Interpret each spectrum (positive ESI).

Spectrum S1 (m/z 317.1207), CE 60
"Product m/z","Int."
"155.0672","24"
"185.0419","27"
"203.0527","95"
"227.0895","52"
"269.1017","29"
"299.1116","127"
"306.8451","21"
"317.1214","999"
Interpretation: Ion C12H22NaO8+, likely [M+Na]+ of C12H22O8; structure open. Elutes at 2.5 min.
Annotated peaks: 155.0672: C6H12NaO3+ (C6H10O5 lost) | 185.0419: C6H10NaO5+ (C6H12O3 lost) | 203.0527: C6H12NaO6+ (C6H10O2 lost) | 227.0895: C9H16NaO5+ (C3H6O3 lost) | 317.1214: C12H22NaO8+ precursor

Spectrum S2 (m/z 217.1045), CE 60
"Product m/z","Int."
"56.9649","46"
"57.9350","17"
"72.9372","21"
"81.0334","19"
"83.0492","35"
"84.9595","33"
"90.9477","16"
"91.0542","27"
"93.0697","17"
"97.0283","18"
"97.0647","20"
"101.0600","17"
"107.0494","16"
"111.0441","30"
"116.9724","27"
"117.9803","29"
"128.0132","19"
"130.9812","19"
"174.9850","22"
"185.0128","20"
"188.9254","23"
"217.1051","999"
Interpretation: By mass alone: 93.0697 C7H9+, 91.0542 C7H7+. Possible markers: 91.0542 (benzyl or tropylium). Elutes at 2.7 min.

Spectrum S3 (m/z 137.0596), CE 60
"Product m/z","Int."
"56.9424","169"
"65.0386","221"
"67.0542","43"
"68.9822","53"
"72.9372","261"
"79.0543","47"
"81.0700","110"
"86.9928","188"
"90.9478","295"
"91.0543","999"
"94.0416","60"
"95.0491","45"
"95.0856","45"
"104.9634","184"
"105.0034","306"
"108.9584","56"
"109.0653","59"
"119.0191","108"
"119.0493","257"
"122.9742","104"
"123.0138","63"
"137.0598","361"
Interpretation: Ion C8H9O2+, likely [M+H]+ of C8H8O2; structure open. Elutes at 3.0 min.

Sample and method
Species: Cormus domestica
Mass spectrometer: Thermo Q Exactive Orbitrap
Preparation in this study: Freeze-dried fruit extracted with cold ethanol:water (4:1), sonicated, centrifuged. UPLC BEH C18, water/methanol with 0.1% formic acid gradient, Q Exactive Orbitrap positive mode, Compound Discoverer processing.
Run details: material: fruit; time: T2 (ripening stage 2); extract: ethanol:water 4:1; method: positive mode, data-dependent top5 MS2; chromatography: Reversed phase; ACQUITY UPLC BEH C18 (100 x 2.1mm,1.7um)
Study: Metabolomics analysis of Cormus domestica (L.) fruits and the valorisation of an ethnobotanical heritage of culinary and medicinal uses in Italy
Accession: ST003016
